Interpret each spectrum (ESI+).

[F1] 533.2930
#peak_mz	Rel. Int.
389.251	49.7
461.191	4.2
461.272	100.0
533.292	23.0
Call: Ion formula probably C24H46NaO11+. A better scan would help confirm this. Retention time: 13.1 min.
Peaks:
389.251 = C18H38NaO7+
461.272 = C21H42NaO9+
533.292 = precursor

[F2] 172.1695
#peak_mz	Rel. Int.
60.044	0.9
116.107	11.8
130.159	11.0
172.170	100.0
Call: [M+H]+ of C10H21NO, probably N,N-Dibutylacetamide, CCCCN(CCCC)C(C)=O. Retention time: 13.1 min.
Peaks:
60.044 = C2H6NO+
116.107 = C6H14NO+
130.159 = C8H20N+
172.170 = precursor
Structure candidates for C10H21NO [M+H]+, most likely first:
0.71 N,N-Dibutylacetamide, CCCCN(CCCC)C(C)=O
0.29 not listed

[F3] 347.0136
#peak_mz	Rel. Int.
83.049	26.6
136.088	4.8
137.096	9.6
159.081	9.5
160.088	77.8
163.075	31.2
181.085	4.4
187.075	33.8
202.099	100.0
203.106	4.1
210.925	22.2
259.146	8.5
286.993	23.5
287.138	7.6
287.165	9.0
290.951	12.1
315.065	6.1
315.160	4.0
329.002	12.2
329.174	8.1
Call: Mass differences fit H2O to 329.002, C4H8 to 290.951, C2H4O2 to 286.993. Low-mass fragments fit 137.096 C9H13O+, 83.049 C5H7O+. Formula: undetermined. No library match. Retention time: 13.4 min.

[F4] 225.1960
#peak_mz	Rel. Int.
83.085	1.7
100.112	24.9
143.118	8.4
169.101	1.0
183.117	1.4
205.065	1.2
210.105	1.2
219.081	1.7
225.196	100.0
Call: [M+H]+ of C13H24N2O, probably Dicyclohexylurea, O=C(NC1CCCCC1)NC1CCCCC1. Class: Organic carbonic acids and derivatives. Retention time: 13.7 min.
Peaks:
83.085 = C6H11+
100.112 = C6H14N+
143.118 = C7H15N2O+
225.196 = precursor
Structure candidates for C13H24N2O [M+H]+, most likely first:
0.85 Dicyclohexylurea, O=C(NC1CCCCC1)NC1CCCCC1
0.15 not listed

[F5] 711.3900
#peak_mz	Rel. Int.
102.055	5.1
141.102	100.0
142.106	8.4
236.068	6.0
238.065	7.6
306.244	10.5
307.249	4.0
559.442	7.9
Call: Low-mass fragments fit 141.102 C7H13N2O+, 102.055 C4H8NO2+. Formula: undetermined. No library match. Retention time: 13.3 min.

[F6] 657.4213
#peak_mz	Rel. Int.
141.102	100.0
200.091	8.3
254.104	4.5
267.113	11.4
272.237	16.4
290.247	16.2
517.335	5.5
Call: Low-mass fragments fit 141.102 C7H13N2O+. Candidate ion formulas, none certain: C32H63N2NaO8P+ (score 0.10, explains 86%). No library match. Retention time: 13.2 min.

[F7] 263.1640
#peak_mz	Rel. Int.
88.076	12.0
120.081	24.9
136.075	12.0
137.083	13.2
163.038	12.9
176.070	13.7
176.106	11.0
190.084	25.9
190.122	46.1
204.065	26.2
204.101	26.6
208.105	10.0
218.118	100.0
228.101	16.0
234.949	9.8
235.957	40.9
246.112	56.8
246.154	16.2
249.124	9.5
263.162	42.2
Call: Low-mass fragments fit 88.076 C4H10NO+. Formula: undetermined. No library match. Retention time: 13.1 min.

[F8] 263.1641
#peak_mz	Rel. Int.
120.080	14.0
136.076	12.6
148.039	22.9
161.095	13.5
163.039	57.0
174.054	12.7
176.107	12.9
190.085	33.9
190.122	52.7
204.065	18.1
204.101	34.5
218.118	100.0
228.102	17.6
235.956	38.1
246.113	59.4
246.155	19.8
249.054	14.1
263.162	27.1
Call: Formula: undetermined. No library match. Retention time: 13.1 min.

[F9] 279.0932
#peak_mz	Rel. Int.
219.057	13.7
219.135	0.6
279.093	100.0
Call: Ion formula probably C18H16OP+. A better scan would help confirm this. Retention time: 13.4 min.

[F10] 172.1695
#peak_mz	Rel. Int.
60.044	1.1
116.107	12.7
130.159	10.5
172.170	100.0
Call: [M+H]+ of C10H21NO, probably N,N-Dibutylacetamide, CCCCN(CCCC)C(C)=O. Retention time: 13.1 min.
Peaks:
60.044 = C2H6NO+
116.107 = C6H14NO+
130.159 = C8H20N+
172.170 = precursor
Structure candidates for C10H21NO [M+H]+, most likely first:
0.71 N,N-Dibutylacetamide, CCCCN(CCCC)C(C)=O
0.29 not listed

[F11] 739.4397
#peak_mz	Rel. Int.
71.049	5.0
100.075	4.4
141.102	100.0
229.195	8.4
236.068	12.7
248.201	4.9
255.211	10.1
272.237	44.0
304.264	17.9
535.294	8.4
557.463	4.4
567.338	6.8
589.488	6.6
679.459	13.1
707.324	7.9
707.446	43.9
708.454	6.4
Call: Low-mass fragments fit 141.102 C7H13N2O+, 71.049 C4H7O+. Formula: undetermined. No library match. Retention time: 13.9 min.

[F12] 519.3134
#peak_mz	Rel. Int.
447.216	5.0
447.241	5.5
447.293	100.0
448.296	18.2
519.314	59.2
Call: C24H48NaO10+; most likely C24H48O10 as [M+Na]+. No structure assigned. Retention time: 13.1 min.
Peaks:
447.293 = C21H44NaO8+
519.314 = precursor
Structure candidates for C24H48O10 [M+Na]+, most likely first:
0.22 CC(O)COC(C)COC(C)COC(C)COC(C)COC(C)COC(C)COCCC(=O)O
0.04 CC(O)COC(C)COC(C)COC(C)COC(C)COC(C)COC(C)COC(C)C(=O)O (in silico)
0.03 CCCCCCCOCCOCCOCCOCCOCCOCCOCCOCCC(=O)O
0.03 CC(CO)OCC(C)OCC(C)OCC(C)OCC(C)OCC(C)OCC(C)OCCC(=O)O (in silico)
0.68 not listed

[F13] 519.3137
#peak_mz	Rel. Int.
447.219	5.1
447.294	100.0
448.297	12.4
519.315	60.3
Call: C24H48NaO10+; most likely C24H48O10 as [M+Na]+. No structure assigned. Retention time: 13.0 min.
Peaks:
447.219 = C19H36NaO10+
519.315 = precursor
Structure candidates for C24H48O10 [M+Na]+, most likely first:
0.22 CC(O)COC(C)COC(C)COC(C)COC(C)COC(C)COC(C)COCCC(=O)O
0.04 CC(O)COC(C)COC(C)COC(C)COC(C)COC(C)COC(C)COC(C)C(=O)O (in silico)
0.03 CCCCCCCOCCOCCOCCOCCOCCOCCOCCOCCC(=O)O
0.03 CC(CO)OCC(C)OCC(C)OCC(C)OCC(C)OCC(C)OCC(C)OCCC(=O)O (in silico)
0.68 not listed

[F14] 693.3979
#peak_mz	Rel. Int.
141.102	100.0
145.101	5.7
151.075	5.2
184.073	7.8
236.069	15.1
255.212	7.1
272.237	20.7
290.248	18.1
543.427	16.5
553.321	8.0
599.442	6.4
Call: Low-mass fragments fit 145.101 C11H13+, 141.102 C7H13N2O+. Formula: undetermined. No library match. Retention time: 13.2 min.

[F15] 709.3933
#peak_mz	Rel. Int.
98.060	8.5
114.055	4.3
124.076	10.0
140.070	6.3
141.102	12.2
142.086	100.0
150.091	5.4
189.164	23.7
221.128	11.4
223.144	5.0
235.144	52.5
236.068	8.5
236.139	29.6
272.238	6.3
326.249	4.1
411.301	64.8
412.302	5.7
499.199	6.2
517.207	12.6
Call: Low-mass fragments fit 150.091 C9H12NO+, 142.086 C7H12NO2+, 141.102 C7H13N2O+, 140.070 C7H10NO2+, 124.076 C7H10NO+, 98.060 C5H8NO+. Formula: undetermined. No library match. Retention time: 13.9 min.

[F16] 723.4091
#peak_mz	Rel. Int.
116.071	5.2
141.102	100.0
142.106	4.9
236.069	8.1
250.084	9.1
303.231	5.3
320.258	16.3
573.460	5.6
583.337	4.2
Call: Low-mass fragments fit 141.102 C7H13N2O+, 116.071 C5H10NO2+. Formula: undetermined. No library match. Retention time: 13.7 min.

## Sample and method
Source given for the study: environmental samples
MS platform: Q Exactive
Preparation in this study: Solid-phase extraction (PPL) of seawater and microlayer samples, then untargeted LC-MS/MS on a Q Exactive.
Setting: seaspray mesocosm
Extract: solid-phase extraction (PPL)
Material: total organic matter
Data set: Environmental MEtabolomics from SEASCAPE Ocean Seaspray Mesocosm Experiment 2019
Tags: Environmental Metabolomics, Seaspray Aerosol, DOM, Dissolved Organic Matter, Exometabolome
